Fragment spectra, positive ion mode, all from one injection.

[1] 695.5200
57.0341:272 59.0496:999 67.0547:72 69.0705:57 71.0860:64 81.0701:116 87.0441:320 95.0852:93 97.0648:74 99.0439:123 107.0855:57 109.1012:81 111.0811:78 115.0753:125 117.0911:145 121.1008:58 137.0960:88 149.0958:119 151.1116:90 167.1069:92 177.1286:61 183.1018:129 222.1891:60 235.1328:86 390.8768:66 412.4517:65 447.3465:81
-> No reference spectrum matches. Ranked ion formulas (unconfirmed): C39H71N2O8+ (score 0.28, explains 97%). By mass alone: 137.0960 C9H13O+, 121.1008 C9H13+, 117.0911 C6H13O2+, 115.0753 C6H11O2+, 111.0811 C7H11O+, 109.1012 C8H13+, 107.0855 C8H11+, 97.0648 C6H9O+, 95.0852 C7H11+, 87.0441 C4H7O2+, 81.0701 C6H9+, 71.0860 C5H11+, 69.0705 C5H9+, 67.0547 C5H7+, 59.0496 C3H7O+, 57.0341 C3H5O+. It comes off at 5.9 min.

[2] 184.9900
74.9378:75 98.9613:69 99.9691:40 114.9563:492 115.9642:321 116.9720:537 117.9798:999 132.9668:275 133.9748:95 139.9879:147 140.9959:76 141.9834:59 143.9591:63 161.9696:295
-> Reads as inorganic or metal-containing ion. It comes off at 5.9 min.

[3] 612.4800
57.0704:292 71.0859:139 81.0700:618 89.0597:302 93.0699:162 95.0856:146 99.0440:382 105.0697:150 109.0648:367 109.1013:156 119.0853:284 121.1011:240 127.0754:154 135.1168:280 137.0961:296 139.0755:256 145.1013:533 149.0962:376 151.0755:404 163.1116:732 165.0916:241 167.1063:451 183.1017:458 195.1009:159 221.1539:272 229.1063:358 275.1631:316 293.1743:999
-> Ion formula probably C35H66NO7+. A better scan would help confirm this. It comes off at 6.0 min.
Fragment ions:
m/z 293.1743 C17H25O4+
m/z 275.1631 C17H23O3+
m/z 229.1063 C11H17O5+
m/z 221.1539 C14H21O2+
m/z 195.1009 C11H15O3+
m/z 183.1017 C10H15O3+
m/z 167.1063 C10H15O2+
m/z 165.0916 C10H13O2+
m/z 163.1116 C11H15O+
m/z 151.0755 C9H11O2+
m/z 149.0962 C10H13O+
m/z 145.1013 C11H13+
m/z 139.0755 C8H11O2+
m/z 137.0961 C9H13O+
m/z 135.1168 C10H15+
m/z 127.0754 C7H11O2+
m/z 121.1011 C9H13+
m/z 119.0853 C9H11+
m/z 109.1013 C8H13+
m/z 109.0648 C7H9O+
m/z 105.0697 C8H9+
m/z 99.0440 C5H7O2+
m/z 95.0856 C7H11+
m/z 93.0699 C7H9+
m/z 81.0700 C6H9+
m/z 71.0859 C5H11+
m/z 57.0704 C4H9+

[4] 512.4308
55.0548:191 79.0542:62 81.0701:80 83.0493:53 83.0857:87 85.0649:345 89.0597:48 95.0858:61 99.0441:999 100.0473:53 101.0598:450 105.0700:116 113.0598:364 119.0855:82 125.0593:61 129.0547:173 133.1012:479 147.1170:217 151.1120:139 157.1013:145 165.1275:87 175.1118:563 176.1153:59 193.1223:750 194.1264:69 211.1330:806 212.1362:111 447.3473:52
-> Likely formula C30H54O5 ([M+NH4]+, ion C30H58NO5+). It comes off at 5.9 min.
Fragment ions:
m/z 211.1330 C12H19O3+
m/z 193.1223 C12H17O2+
m/z 175.1118 C12H15O+
m/z 165.1275 C11H17O+
m/z 157.1013 C12H13+
m/z 151.1120 C10H15O+
m/z 147.1170 C11H15+
m/z 133.1012 C10H13+
m/z 129.0547 C6H9O3+
m/z 125.0593 C7H9O2+
m/z 119.0855 C9H11+
m/z 113.0598 C6H9O2+
m/z 105.0700 C8H9+
m/z 101.0598 C5H9O2+
m/z 99.0441 C5H7O2+
m/z 95.0858 C7H11+
m/z 85.0649 C5H9O+
m/z 83.0857 C6H11+
m/z 83.0493 C5H7O+
m/z 81.0701 C6H9+
m/z 79.0542 C6H7+
m/z 55.0548 C4H7+

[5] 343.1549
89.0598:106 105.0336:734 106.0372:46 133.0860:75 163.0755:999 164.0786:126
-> Tentatively Di(propylene glycol) dibenzoate, CC(COCC(C)OC(=O)c1ccccc1)OC(=O)c1ccccc1 (C20H22O5, [M+H]+). Class: Benzene and substituted derivatives. It comes off at 5.9 min.
Fragment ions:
m/z 163.0755 C10H11O2+
m/z 105.0336 C7H5O+
Chance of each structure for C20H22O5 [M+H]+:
0.60 Di(propylene glycol) dibenzoate, CC(COCC(C)OC(=O)c1ccccc1)OC(=O)c1ccccc1
0.11 2-(2-benzoyloxypropoxy)propyl benzoate, CC(COC(=O)c1ccccc1)OCC(C)OC(=O)c1ccccc1
0.10 3-(3-benzoyloxypropoxy)propyl benzoate, O=C(OCCCOCCCOC(=O)c1ccccc1)c1ccccc1
0.09 2-(1-benzoyloxypropan-2-yloxy)propyl benzoate, CC(COC(=O)c1ccccc1)OC(C)COC(=O)c1ccccc1
0.10 something else

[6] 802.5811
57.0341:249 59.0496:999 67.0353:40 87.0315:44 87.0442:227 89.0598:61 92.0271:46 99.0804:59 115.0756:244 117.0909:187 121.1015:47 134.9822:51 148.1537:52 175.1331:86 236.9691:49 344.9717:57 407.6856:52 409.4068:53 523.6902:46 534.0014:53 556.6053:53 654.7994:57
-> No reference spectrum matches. Formula: undetermined. By mass alone: 115.0756 C6H11O2+, 99.0804 C6H11O+, 89.0598 C4H9O2+, 87.0442 C4H7O2+, 59.0496 C3H7O+, 57.0341 C3H5O+. It comes off at 5.9 min.

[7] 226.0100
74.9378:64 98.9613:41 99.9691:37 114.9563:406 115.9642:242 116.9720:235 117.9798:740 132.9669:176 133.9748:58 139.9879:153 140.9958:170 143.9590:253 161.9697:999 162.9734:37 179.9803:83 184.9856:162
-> Reads as inorganic or metal-containing ion. It comes off at 5.9 min.

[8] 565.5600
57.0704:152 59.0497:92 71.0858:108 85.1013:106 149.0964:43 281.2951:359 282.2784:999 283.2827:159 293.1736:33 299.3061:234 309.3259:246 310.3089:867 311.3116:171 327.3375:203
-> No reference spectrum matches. Formula: undetermined. By mass alone: 85.1013 C6H13+, 71.0858 C5H11+, 59.0497 C3H7O+, 57.0704 C4H9+. It comes off at 5.9 min.

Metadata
Sample origin: Homo sapiens
MS platform: Q Exactive
Extract: ethanol-water (9:1)
Method: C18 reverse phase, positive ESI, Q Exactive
Time: day 5
Material: arm skin swab
